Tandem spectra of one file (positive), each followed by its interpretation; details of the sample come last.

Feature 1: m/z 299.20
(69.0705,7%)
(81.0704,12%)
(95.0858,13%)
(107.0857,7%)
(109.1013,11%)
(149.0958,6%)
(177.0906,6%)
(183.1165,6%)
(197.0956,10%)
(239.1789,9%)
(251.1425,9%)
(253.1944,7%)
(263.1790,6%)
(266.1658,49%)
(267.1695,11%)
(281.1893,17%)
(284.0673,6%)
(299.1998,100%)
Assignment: Small ions: 149.0958 C10H13O+, 109.1013 C8H13+, 107.0857 C8H11+, 95.0858 C7H11+. It comes off at 51.3 min.

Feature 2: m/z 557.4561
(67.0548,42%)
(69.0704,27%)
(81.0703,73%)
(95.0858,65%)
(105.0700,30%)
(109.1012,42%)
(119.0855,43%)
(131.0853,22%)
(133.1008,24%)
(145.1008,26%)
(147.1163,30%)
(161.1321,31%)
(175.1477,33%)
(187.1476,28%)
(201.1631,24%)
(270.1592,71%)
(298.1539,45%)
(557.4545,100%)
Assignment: Small ions: 161.1321 C12H17+, 147.1163 C11H15+, 145.1008 C11H13+, 133.1008 C10H13+, 131.0853 C10H11+, 119.0855 C9H11+, 109.1012 C8H13+, 105.0700 C8H9+, 95.0858 C7H11+. It comes off at 51.3 min.

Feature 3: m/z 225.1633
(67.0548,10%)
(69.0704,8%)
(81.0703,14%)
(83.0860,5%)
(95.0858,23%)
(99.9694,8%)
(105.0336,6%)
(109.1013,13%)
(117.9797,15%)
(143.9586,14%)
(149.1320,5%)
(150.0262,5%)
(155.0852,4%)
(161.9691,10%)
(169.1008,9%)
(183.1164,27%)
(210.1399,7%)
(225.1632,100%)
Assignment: Small ions: 169.1008 C13H13+, 155.0852 C12H11+, 109.1013 C8H13+, 95.0858 C7H11+. It comes off at 51.3 min.

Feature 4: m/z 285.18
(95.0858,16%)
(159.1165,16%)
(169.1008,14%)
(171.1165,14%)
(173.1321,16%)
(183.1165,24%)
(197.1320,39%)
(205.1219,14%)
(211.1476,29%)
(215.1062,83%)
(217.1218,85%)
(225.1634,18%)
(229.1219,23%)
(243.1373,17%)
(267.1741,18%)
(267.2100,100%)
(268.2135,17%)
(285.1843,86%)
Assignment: Small ions: 95.0858 C7H11+. It comes off at 51.3 min.

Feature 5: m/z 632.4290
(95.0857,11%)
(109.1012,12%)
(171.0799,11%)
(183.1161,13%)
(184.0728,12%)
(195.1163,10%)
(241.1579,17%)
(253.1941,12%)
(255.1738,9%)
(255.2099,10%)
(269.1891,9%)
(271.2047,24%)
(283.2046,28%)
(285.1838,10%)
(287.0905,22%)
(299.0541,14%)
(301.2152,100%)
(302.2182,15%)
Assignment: Small ions: 171.0799 C12H11O+, 109.1012 C8H13+, 95.0857 C7H11+. It comes off at 51.3 min.

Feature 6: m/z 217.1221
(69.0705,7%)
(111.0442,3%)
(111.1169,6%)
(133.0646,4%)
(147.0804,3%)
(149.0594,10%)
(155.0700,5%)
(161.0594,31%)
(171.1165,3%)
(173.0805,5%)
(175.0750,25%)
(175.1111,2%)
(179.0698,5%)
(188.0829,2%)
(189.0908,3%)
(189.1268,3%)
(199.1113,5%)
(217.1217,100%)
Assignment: Small ions: 171.1165 C13H15+, 111.1169 C8H15+, 111.0442 C6H7O2+. It comes off at 51.3 min.

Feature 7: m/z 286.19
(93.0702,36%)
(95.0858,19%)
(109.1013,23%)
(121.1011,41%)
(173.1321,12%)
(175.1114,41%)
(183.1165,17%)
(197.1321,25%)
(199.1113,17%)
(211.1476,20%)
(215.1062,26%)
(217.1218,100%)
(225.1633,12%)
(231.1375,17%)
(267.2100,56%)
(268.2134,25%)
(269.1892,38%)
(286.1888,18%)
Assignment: Best ion formula, uncertain: C19H25O2+. What was isolated is the M+1 isotope of that ion. It comes off at 51.3 min.

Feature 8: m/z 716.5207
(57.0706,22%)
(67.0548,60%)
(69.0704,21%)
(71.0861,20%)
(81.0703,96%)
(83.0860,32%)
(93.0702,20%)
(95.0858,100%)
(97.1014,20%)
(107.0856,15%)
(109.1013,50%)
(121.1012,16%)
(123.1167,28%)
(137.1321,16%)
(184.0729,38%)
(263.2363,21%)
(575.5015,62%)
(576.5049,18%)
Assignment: Small ions: 137.1321 C10H17+, 123.1167 C9H15+, 109.1013 C8H13+, 107.0856 C8H11+, 97.1014 C7H13+, 95.0858 C7H11+, 93.0702 C7H9+. It comes off at 51.3 min.

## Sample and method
Source: Aspergillus wentii
MS platform: Q Exactive
Data set: FAC-MS A terreus
